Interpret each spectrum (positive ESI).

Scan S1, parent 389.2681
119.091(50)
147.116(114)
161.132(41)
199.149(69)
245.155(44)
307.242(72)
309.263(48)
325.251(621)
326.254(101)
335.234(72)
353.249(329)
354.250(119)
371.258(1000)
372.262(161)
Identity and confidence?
Tentatively 3,12-Diketocholanic acid, CC(CCC(=O)O)C1CCC2C3CCC4CC(=O)CCC4(C)C3CC(=O)C12C or a related isomer (C24H36O4, [M+H]+). Class: Steroids and steroid derivatives. Estimated probability 0.51. RT = 238 s.
Annotated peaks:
371.258 C24H35O3+ (H2O lost)
335.234 C24H31O+ (3 H2O lost)
325.251 C23H33O+ (CH2O2 + H2O lost)
307.242 C23H31+ (CH6O4 lost)
199.149 C15H19+
161.132 C12H17+
147.116 C11H15+
Structure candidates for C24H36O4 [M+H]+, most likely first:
3,12-Diketocholanic acid, CC(CCC(=O)O)C1CCC2C3CCC4CC(=O)CCC4(C)C3CC(=O)C12C: 0.32
7,12-Dioxo-5beta-cholan-24-oic acid, CC(CCC(=O)O)C1CCC2C3C(=O)CC4CCCCC4(C)C3CC(=O)C12C: 0.05
other: 0.63

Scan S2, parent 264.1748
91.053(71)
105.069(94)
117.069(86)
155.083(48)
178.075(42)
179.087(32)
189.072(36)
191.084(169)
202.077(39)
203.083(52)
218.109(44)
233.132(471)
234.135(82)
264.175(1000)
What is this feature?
Composition C19H22N+; not identified further. A better scan would help confirm this. Estimated probability 0.98. RT = 184 s.
Annotated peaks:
264.175 C19H22N+ (precursor)
233.132 C18H17+ (CH5N lost)
191.084 C15H11+ (C4H11N lost)
117.069 C9H9+
105.069 C8H9+
91.053 C7H7+

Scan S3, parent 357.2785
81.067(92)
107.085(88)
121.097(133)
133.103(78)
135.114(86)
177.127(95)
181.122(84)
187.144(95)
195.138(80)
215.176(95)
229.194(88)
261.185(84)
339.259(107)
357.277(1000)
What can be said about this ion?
Best ion formula, uncertain: C24H37O2+. RT = 230 s

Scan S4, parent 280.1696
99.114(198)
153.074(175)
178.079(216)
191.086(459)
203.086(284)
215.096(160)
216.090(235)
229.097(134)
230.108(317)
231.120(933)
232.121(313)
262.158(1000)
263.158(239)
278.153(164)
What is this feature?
Neutral losses: H2O to 262.158. No formula scored well. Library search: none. RT = 168 s

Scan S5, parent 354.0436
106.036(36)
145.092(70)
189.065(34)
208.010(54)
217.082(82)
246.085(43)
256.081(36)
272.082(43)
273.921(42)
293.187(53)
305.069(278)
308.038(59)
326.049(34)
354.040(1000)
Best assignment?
Neutral losses: CO to 326.049, CH2O2 to 308.038. No formula scored well. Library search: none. RT = 167 s

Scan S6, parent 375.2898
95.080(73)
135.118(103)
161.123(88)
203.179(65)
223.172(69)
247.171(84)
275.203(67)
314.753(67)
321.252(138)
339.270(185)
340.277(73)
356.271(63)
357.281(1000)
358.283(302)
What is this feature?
Composition C24H39O3+; not identified further. A better scan would help confirm this. RT = 232 s

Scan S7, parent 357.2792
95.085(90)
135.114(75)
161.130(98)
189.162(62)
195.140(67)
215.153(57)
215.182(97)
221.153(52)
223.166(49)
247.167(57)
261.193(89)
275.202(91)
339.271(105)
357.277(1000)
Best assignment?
Best ion formula, uncertain: C24H37O2+. RT = 229 s

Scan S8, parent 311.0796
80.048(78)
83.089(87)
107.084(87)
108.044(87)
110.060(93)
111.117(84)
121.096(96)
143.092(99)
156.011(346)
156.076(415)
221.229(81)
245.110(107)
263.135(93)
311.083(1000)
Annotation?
By mass alone: 156.076 C6H10N3O2+, 143.092 C5H11N4O+, 111.117 C8H15+. No formula scored well. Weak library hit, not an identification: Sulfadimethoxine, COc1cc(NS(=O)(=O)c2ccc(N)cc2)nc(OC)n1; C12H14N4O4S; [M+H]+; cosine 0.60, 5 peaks. RT = 173 s

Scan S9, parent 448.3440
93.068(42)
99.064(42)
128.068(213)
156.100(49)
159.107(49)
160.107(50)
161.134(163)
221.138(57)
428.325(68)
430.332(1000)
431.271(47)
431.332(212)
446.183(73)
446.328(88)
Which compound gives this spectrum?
Composition C27H46NO4+; not identified further. Class: Steroids and steroid derivatives. A better scan would help confirm this. Estimated probability 0.96. RT = 171 s.
Annotated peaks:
430.332 C27H44NO3+ (H2O lost)

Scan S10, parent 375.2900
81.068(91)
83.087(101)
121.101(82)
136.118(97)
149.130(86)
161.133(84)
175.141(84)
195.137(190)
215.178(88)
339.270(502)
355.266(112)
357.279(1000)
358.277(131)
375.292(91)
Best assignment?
Composition C24H39O3+; not identified further. A better scan would help confirm this. Estimated probability 0.98. RT = 231 s.
Annotated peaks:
375.292 C24H39O3+ (precursor)
357.279 C24H37O2+ (H2O lost)
215.178 C16H23+
195.137 C12H19O2+
121.101 C9H13+

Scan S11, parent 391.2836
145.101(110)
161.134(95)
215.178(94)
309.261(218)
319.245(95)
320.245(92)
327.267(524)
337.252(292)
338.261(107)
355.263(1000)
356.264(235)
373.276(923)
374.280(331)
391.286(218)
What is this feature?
Tentatively 12-Ketolithocholic acid, CC(CCC(=O)O)C1CCC2C3CCC4CC(O)CCC4(C)C3CC(=O)C12C (C24H38O4, [M+H]+). Estimated probability 0.58. RT = 223 s.
Annotated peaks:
391.286 C24H39O4+ (precursor)
355.263 C24H35O2+ (2 H2O lost)
338.261 C24H34O+•
337.252 C24H33O+ (3 H2O lost)
327.267 C23H35O+ (CH2O2 + H2O lost)
215.178 C16H23+
145.101 C11H13+
Structure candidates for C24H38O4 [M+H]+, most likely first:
12-Ketolithocholic acid, CC(CCC(=O)O)C1CCC2C3CCC4CC(O)CCC4(C)C3CC(=O)C12C: 0.58
CC(CCC(=O)O)C1CCC2C3CCC4CCCCC4(C)C3C(=O)C(O)C12C: 0.07
3beta-Hydroxy-11-oxo-5beta-cholan-24-oic Acid, CC(CCC(=O)O)C1CCC2C3CCC4CC(O)CCC4(C)C3C(=O)CC12C: 0.04
3a,7k-chenodeoxy-cholic-acid, CC(CCC(=O)O)C1CCC2C3C(=O)CC4CC(O)CCC4(C)C3CCC12C: 0.04
7beta-Hydroxy-12-oxo-5beta-cholan-24-oic Acid, CC(CCC(=O)O)C1CCC2C3C(O)CC4CCCCC4(C)C3CC(=O)C12C: 0.04
other: 0.23

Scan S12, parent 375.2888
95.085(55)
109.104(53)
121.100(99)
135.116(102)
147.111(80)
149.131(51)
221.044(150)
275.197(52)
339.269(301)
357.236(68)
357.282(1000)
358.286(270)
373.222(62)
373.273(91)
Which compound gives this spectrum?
Composition C24H39O3+; not identified further. RT = 233 s

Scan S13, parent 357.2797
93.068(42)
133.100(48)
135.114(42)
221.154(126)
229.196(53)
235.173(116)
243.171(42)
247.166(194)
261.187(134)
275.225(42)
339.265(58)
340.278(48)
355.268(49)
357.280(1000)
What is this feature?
Composition C24H37O2+; not identified further. A better scan would help confirm this. RT = 195 s

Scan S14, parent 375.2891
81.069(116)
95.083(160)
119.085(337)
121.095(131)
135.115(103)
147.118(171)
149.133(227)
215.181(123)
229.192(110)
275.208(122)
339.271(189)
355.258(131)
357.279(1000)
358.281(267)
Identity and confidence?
Composition C24H39O3+; not identified further. A better scan would help confirm this. RT = 253 s

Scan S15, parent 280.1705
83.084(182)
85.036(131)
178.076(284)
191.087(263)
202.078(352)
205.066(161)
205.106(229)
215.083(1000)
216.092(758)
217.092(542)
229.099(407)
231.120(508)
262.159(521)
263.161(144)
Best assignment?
Composition C19H22NO+; not identified further. A better scan would help confirm this. Much of the strong signal is not assigned to this ion. RT = 168 s

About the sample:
Organism: Homo sapiens
Acquired on: maXis
Clinical group: liver cirrhosis
Material: feces
Extract: methanol-water (1:1)
Method: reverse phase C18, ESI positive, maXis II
Data set: twin study
MassIVE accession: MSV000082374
